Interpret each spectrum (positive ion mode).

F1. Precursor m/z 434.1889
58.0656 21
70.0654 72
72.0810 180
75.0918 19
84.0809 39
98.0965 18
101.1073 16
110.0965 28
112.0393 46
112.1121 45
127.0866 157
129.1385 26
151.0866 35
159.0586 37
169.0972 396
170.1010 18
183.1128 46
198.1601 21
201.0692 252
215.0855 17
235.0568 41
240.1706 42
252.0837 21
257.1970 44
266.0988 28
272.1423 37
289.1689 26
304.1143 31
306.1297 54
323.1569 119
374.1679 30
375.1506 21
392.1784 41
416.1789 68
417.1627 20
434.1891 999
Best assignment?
Ion C17H32N5O4S2+, likely [M+H]+ of C17H31N5O4S2; structure open. Eluted at 24 s.
Peak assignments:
- 58.0656 C3H8N+
- 70.0654 C4H8N+
- 72.0810 C4H10N+
- 75.0918 C3H11N2+
- 84.0809 C5H10N+
- 98.0965 C6H12N+
- 101.1073 C5H13N2+
- 110.0965 C7H12N+
- 112.0393 C5H6NO2+
- 112.1121 C7H14N+
- 127.0866 C6H11N2O+
- 129.1385 C7H17N2+
- 151.0866 C8H11N2O+
- 159.0586 C6H11N2OS+
- 169.0972 C8H13N2O2+
- 183.1128 C9H15N2O2+
- 198.1601 C10H20N3O+
- 240.1706 C12H22N3O2+
- 257.1970 C12H25N4O2+
- 266.0988 C9H20N3O2S2+
- 272.1423 C12H22N3O2S+
- 289.1689 C12H25N4O2S+
- 304.1143 C12H22N3O2S2+
- 306.1297 C12H24N3O2S2+
- 323.1569 C12H27N4O2S2+
- 374.1679 C15H28N5O2S2+ (C2H4O2 lost)
- 375.1506 C15H27N4O3S2+ (C2H5NO lost)
- 392.1784 C15H30N5O3S2+ (C2H2O lost)
- 416.1789 C17H30N5O3S2+ (H2O lost)
- 417.1627 C17H29N4O4S2+ (NH3 lost)
- 434.1891 C17H32N5O4S2+ precursor

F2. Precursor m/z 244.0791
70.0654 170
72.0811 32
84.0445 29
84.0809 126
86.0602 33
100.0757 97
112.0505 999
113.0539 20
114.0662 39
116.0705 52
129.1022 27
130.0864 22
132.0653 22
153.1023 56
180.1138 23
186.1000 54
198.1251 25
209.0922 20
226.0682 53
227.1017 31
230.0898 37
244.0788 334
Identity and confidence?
Ion C8H15NNaO6+, likely [M+Na]+ of C8H15NO6; structure open. Eluted at 17 s.

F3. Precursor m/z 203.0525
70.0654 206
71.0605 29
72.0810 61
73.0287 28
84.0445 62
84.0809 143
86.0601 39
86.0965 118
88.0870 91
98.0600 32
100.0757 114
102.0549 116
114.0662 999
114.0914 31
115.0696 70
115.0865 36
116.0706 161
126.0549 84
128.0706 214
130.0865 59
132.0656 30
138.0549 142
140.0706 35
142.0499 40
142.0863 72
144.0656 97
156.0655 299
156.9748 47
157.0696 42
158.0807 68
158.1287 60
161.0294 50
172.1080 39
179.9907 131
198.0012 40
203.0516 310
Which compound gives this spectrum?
Small ions: 138.0549 C7H8NO2+, 126.0549 C6H8NO2+, 84.0445 C4H6NO+. Eluted at 16 s.

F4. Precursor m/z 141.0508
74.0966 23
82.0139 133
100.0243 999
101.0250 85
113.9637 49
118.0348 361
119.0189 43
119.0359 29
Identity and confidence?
Reads as magnesium adduct ion (MgC4H9N2O2+). Eluted at 15 s.

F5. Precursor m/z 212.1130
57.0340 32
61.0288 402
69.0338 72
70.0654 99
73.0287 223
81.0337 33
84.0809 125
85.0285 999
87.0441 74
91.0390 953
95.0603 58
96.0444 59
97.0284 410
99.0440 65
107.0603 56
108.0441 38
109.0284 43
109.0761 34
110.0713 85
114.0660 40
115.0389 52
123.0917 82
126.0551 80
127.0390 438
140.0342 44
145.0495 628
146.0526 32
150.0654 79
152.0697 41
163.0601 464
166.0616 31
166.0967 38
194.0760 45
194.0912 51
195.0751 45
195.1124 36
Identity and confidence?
[M+NH4]+ of C7H14O6; probably Methyl beta-galactoside, COC1OC(CO)C(O)C(O)C1O or a near isomer. Eluted at 19 s.
Ranked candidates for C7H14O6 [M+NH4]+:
- Methyl beta-galactoside, COC1OC(CO)C(O)C(O)C1O 71%
- other 29%
Peak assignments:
- 61.0288 C2H5O2+
- 69.0338 C4H5O+
- 73.0287 C3H5O2+
- 85.0285 C4H5O2+
- 87.0441 C4H7O2+
- 91.0390 C3H7O3+
- 97.0284 C5H5O2+
- 99.0440 C5H7O2+
- 109.0284 C6H5O2+
- 115.0389 C5H7O3+ (C2H11NO3 lost)
- 127.0390 C6H7O3+ (CH11NO3 lost)
- 145.0495 C6H9O4+ (CH9NO2 lost)
- 163.0601 C6H11O5+ (CH7NO lost)

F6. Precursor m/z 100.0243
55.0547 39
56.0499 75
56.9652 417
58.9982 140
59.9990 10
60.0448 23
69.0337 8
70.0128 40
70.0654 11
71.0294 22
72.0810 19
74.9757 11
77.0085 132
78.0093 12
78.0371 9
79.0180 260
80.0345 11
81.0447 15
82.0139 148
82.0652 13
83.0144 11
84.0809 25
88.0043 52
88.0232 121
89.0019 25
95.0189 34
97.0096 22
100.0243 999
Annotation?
Reads as magnesium adduct ion (MgC2H6NO2+). Eluted at 15 s.

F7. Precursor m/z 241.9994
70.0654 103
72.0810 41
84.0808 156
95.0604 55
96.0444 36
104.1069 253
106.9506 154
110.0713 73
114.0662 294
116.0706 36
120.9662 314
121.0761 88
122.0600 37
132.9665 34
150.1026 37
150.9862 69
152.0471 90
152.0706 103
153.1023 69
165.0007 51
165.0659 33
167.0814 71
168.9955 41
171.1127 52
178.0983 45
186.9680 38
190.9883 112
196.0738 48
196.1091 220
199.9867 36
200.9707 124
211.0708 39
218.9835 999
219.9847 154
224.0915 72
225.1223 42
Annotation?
Likely inorganic or metal-containing ion. This scan alone may not settle the call. Eluted at 15 s.

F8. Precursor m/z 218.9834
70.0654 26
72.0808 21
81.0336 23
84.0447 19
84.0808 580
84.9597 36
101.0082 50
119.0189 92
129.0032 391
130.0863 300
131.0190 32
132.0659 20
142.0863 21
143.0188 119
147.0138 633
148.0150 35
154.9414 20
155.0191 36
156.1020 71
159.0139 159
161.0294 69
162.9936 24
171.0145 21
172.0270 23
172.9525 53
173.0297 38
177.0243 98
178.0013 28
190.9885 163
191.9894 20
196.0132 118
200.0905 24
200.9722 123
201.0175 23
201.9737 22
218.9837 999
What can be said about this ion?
Best ion formula, uncertain: C7H4N2NaO3S+. The call may need more than this one scan. Some main peaks are unassigned, so the spectrum may be mixed. Eluted at 14 s.

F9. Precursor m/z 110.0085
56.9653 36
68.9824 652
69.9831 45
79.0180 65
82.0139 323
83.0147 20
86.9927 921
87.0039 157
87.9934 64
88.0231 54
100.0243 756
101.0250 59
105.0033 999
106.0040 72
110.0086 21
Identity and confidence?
Reads as magnesium adduct ion (MgC3H4NO2+). Eluted at 14 s.

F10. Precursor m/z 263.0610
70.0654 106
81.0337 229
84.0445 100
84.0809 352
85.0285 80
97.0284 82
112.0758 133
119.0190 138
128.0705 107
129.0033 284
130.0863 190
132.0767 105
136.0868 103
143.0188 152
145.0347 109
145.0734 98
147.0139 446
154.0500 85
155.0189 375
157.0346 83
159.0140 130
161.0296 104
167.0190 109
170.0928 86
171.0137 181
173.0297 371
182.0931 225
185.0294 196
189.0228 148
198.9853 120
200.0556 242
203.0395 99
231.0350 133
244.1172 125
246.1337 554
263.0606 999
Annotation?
Losses from the precursor: CH4O to 231.0350, C2H4O2 to 203.0395. Small ions: 136.0868 C7H10N3+, 84.0445 C4H6NO+, 70.0654 C4H8N+. Commonly read as 84.0445 (glutamate or glutamine fragment), 70.0654 (proline immonium), though other structures fit. Eluted at 18 s.

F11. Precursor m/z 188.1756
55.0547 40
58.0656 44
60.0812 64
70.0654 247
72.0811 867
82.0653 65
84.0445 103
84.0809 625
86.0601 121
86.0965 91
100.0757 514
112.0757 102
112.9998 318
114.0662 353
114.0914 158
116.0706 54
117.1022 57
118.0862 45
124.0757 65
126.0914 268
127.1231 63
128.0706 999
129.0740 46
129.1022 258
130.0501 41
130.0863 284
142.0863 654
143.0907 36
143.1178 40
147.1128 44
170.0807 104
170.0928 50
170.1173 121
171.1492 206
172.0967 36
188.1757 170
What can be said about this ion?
Ion C9H22N3O+, likely [M+H]+ of C9H21N3O; structure open. Eluted at 16 s.

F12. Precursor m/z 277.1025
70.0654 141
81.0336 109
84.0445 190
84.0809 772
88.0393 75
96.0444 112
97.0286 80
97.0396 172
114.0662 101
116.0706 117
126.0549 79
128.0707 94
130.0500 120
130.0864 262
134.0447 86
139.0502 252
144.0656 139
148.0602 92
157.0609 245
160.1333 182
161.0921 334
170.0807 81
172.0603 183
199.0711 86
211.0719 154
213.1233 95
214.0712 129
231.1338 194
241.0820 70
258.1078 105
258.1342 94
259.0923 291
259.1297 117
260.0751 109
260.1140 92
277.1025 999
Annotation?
Tentatively .gamma.-Glutamyl-L-glutamic Acid, NC(CCC(=O)NC(CCC(=O)O)C(=O)O)C(=O)O or a related isomer (C10H16N2O7, [M+H]+). This scan alone may not settle the call. Eluted at 19 s.
Ranked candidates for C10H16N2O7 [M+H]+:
- .gamma.-Glutamyl-L-glutamic Acid, NC(CCC(=O)NC(CCC(=O)O)C(=O)O)C(=O)O 29%
- Glu-glu, NC(CCC(=O)O)C(=O)NC(CCC(=O)O)C(=O)O 4%
- other 67%
Peak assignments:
- 70.0654 C4H8N+
- 81.0336 C5H5O+
- 84.0445 C4H6NO+
- 84.0809 C5H10N+
- 88.0393 C3H6NO2+
- 96.0444 C5H6NO+
- 97.0286 C5H5O2+
- 97.0396 C4H5N2O+
- 116.0706 C5H10NO2+
- 126.0549 C6H8NO2+
- 128.0707 C6H10NO2+
- 130.0500 C5H8NO3+
- 130.0864 C6H12NO2+
- 134.0447 C4H8NO4+
- 139.0502 C6H7N2O2+
- 144.0656 C6H10NO3+
- 148.0602 C5H10NO4+
- 157.0609 C6H9N2O3+
- 161.0921 C6H13N2O3+
- 170.0807 C8H12NO3+
- 172.0603 C7H10NO4+
- 199.0711 C8H11N2O4+ (C2H6O3 lost)
- 211.0719 C9H11N2O4+ (CH6O3 lost)
- 214.0712 C9H12NO5+ (CH5NO2 lost)
- 241.0820 C10H13N2O5+ (2 H2O lost)
- 259.0923 C10H15N2O6+ (H2O lost)
- 277.1025 C10H17N2O7+ precursor

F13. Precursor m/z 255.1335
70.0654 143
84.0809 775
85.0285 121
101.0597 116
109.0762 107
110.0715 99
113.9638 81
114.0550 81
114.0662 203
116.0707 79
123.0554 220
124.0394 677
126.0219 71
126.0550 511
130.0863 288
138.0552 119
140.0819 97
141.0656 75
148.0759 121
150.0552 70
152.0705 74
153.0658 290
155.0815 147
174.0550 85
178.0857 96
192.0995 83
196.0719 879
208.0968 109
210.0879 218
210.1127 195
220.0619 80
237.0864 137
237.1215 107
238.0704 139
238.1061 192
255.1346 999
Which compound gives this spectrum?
Ion C12H19N2O4+, likely [M+H]+ of C12H18N2O4; structure open. Eluted at 21 s.
Ranked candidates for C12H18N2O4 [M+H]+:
- Pyridosine, Cc1cc(=O)c(O)cn1CCCCC(N)C(=O)O 23%
- Furosine, NC(CCCCNCC(=O)c1ccco1)C(=O)O 6%
- other 71%
Peak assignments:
- 70.0654 C4H8N+
- 84.0809 C5H10N+
- 85.0285 C4H5O2+
- 101.0597 C5H9O2+
- 109.0762 C6H9N2+
- 114.0550 C5H8NO2+
- 116.0707 C5H10NO2+
- 123.0554 C6H7N2O+
- 124.0394 C6H6NO2+
- 126.0550 C6H8NO2+
- 130.0863 C6H12NO2+
- 138.0552 C7H8NO2+
- 141.0656 C6H9N2O2+
- 148.0759 C9H10NO+
- 150.0552 C8H8NO2+
- 152.0705 C8H10NO2+
- 153.0658 C7H9N2O2+
- 155.0815 C7H11N2O2+
- 174.0550 C10H8NO2+ (C2H11NO2 lost)
- 178.0857 C10H12NO2+ (C2H7NO2 lost)
- 208.0968 C11H14NO3+ (CH5NO lost)
- 210.0879 C11H14O4+•
- 210.1127 C11H16NO3+ (CH3NO lost)
- 255.1346 C12H19N2O4+ precursor

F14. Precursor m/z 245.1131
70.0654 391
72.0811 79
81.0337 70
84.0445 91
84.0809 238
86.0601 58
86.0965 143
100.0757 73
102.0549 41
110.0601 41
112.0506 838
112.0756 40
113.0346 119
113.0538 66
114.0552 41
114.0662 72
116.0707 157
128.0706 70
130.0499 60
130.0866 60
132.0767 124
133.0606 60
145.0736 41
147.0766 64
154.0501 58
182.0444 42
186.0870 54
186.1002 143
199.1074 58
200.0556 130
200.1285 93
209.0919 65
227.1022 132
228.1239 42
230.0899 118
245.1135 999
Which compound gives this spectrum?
Best ion formula, uncertain: C10H17N2O5+. Eluted at 19 s.
Ranked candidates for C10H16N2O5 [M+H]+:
- Prolylglutamic acid, O=C(O)CCC(NC(=O)C1CCCN1)C(=O)O 11%
- other 89%
Peak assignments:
- 70.0654 C4H8N+
- 72.0811 C4H10N+
- 81.0337 C5H5O+
- 84.0445 C4H6NO+
- 84.0809 C5H10N+
- 86.0601 C4H8NO+
- 86.0965 C5H12N+
- 100.0757 C5H10NO+
- 102.0549 C4H8NO2+
- 110.0601 C6H8NO+
- 112.0756 C6H10NO+
- 113.0346 C4H5N2O2+
- 114.0552 C5H8NO2+
- 116.0707 C5H10NO2+
- 128.0706 C6H10NO2+
- 130.0499 C5H8NO3+
- 130.0866 C6H12NO2+
- 133.0606 C4H9N2O3+
- 147.0766 C5H11N2O3+ (C5H6O2 lost)
- 154.0501 C7H8NO3+ (C3H9NO2 lost)
- 182.0444 C8H8NO4+ (C2H9NO lost)
- 199.1074 C9H15N2O3+ (CH2O2 lost)
- 200.0556 C8H10NO5+ (C2H7N lost)
- 209.0919 C10H13N2O3+ (2 H2O lost)
- 227.1022 C10H15N2O4+ (H2O lost)
- 230.0899 C9H14N2O5+•
- 245.1135 C10H17N2O5+ precursor

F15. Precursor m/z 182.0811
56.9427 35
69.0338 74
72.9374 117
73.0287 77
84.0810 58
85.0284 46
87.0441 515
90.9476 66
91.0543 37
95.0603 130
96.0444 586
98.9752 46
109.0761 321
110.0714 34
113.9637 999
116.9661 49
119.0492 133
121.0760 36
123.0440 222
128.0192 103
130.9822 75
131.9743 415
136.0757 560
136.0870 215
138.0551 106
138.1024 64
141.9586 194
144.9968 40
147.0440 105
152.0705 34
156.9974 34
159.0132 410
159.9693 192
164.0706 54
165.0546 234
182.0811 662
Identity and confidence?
Best ion formula, uncertain: C9H12NO3+. Eluted at 18 s.

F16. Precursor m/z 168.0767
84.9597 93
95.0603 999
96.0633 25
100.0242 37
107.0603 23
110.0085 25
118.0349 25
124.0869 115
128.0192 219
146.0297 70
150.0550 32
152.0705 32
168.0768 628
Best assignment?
Likely Spinacine, O=C(O)C1Cc2[nH]cnc2CN1 (C7H9N3O2, [M+H]+). Eluted at 15 s.
Ranked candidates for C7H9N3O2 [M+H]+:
- Spinacine, O=C(O)C1Cc2[nH]cnc2CN1 82%
- other 18%
Peak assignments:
- 95.0603 C5H7N2+ (C2H3NO2 lost)
- 124.0869 C6H10N3+ (CO2 lost)
- 168.0768 C7H10N3O2+ precursor

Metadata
Species: Mus musculus
Acquired on: Q Exactive
Preparation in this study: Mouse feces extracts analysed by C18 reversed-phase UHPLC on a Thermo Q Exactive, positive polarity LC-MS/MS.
Medium: normal chow diet
Genotype: wild type
Material: feces
Study: SEED - Fpr1
MassIVE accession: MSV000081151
